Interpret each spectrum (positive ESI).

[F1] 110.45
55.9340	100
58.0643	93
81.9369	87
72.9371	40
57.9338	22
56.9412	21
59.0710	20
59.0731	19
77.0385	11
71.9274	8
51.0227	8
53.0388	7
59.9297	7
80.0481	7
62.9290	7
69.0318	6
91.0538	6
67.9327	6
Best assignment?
No confident formula. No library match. Elutes at 751 s.

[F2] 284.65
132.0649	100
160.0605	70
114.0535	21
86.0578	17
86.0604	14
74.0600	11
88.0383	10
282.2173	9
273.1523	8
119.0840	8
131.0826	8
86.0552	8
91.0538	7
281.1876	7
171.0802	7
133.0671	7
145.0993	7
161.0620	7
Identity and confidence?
Small ions: 74.0600 C3H8NO+. No confident formula. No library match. Elutes at 748 s.

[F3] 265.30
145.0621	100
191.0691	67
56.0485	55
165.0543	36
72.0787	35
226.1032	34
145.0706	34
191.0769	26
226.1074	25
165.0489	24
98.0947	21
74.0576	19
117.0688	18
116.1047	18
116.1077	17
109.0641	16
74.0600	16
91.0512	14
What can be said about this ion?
No confident formula. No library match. Elutes at 749 s.

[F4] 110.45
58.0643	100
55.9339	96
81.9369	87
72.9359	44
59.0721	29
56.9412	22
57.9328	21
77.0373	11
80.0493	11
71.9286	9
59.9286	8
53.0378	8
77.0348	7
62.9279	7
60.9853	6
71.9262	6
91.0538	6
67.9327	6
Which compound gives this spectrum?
No confident formula. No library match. Elutes at 747 s.

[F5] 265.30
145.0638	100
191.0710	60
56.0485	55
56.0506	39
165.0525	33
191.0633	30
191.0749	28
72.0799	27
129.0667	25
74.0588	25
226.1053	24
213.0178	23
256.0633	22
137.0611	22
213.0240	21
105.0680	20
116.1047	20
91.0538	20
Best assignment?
No confident formula. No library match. Elutes at 749 s.

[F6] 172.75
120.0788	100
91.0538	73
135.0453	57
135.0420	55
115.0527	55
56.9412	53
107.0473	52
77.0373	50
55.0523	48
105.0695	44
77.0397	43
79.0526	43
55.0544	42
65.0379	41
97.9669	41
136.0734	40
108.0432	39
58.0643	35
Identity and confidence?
No confident formula. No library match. Elutes at 749 s.

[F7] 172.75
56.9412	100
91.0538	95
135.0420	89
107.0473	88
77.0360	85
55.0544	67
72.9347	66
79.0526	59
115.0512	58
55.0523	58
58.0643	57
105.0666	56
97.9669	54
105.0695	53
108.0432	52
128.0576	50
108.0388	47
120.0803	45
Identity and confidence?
No confident formula. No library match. Elutes at 751 s.

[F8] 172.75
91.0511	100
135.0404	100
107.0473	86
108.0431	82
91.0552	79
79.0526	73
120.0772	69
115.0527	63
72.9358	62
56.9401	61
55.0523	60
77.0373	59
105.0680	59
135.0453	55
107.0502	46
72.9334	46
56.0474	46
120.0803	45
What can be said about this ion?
No confident formula. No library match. Elutes at 750 s.

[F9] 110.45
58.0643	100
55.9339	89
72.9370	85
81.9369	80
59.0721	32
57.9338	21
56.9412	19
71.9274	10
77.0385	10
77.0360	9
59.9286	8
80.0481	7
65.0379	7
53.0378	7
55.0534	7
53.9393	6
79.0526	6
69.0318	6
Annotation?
No confident formula. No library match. Elutes at 749 s.

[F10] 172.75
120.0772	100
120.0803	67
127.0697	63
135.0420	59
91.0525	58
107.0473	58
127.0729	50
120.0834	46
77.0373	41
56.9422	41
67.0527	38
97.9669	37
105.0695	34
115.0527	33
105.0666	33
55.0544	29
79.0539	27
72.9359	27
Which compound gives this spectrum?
No confident formula. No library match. Elutes at 748 s.

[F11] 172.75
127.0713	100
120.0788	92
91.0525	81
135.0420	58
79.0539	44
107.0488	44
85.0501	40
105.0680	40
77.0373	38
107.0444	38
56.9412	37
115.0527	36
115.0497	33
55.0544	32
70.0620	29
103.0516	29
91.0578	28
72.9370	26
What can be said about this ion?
No confident formula. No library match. Elutes at 747 s.

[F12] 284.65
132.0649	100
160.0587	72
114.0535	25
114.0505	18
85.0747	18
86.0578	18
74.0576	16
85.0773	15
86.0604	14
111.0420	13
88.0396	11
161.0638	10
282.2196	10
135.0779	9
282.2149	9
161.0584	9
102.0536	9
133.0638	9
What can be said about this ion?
No confident formula. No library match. Elutes at 750 s.

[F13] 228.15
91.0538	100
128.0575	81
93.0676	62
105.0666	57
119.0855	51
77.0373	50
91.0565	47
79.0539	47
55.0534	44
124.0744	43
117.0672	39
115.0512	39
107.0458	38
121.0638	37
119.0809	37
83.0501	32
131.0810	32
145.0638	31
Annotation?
Small ions: 119.0855 C9H11+, 79.0539 C6H7+. No confident formula. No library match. Elutes at 749 s.

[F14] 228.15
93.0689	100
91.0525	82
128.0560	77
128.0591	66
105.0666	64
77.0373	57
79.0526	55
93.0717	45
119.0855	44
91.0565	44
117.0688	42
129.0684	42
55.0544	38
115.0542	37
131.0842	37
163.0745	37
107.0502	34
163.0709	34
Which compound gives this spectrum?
Small ions: 119.0855 C9H11+, 115.0542 C9H7+, 55.0544 C4H7+. No confident formula. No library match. Elutes at 749 s.

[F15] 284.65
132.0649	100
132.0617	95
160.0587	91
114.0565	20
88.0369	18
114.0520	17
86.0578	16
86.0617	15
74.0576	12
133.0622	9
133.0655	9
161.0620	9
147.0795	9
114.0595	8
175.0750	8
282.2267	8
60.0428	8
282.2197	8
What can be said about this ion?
No confident formula. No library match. Elutes at 747 s.

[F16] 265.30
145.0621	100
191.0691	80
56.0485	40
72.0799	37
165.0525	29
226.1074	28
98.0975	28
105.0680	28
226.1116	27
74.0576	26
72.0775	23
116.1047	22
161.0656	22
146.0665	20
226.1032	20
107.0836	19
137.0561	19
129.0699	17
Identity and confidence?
No confident formula. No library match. Elutes at 747 s.

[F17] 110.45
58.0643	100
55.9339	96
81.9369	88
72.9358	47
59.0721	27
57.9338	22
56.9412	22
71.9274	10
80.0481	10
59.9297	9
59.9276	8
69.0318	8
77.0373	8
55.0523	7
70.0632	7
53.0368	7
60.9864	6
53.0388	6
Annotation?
No confident formula. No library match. Elutes at 750 s.

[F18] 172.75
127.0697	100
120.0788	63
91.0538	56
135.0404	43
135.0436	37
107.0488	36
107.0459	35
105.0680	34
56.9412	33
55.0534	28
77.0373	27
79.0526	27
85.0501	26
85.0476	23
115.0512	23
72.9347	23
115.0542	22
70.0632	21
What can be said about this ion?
No confident formula. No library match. Elutes at 747 s.

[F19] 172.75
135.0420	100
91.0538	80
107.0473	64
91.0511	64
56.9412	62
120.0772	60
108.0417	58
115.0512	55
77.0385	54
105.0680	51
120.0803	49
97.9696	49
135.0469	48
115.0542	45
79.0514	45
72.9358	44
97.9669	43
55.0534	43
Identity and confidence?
No confident formula. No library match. Elutes at 749 s.

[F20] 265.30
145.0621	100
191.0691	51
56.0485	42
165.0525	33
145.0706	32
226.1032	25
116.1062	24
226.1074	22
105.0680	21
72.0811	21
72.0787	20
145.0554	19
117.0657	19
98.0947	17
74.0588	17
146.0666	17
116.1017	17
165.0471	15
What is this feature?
No confident formula. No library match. Elutes at 748 s.

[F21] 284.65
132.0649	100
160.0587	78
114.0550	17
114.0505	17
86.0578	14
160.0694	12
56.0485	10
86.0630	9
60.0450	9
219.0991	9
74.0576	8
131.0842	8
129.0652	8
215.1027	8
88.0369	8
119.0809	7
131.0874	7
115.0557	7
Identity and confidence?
No confident formula. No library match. Elutes at 749 s.

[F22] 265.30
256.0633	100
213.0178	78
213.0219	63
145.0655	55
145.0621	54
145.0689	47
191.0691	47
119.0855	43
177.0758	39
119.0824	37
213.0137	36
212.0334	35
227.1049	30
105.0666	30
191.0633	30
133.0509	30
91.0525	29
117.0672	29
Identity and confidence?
No confident formula. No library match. Elutes at 750 s.

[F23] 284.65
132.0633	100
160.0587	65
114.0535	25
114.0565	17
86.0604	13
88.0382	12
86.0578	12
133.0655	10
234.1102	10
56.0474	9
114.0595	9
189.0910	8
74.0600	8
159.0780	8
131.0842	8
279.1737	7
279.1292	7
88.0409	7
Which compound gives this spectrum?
Small ions: 74.0600 C3H8NO+. No confident formula. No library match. Elutes at 747 s.

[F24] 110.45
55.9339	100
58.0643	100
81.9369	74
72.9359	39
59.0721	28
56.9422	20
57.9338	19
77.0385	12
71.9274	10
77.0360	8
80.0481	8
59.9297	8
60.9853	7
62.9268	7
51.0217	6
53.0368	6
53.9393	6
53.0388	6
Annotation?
No confident formula. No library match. Elutes at 746 s.

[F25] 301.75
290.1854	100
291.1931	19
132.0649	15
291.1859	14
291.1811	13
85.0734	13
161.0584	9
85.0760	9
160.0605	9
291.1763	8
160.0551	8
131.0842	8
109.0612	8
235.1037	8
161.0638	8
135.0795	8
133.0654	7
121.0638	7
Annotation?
Small ions: 85.0760 C4H9N2+. No confident formula. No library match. Elutes at 749 s.

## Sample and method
Study organism: Water
Sample: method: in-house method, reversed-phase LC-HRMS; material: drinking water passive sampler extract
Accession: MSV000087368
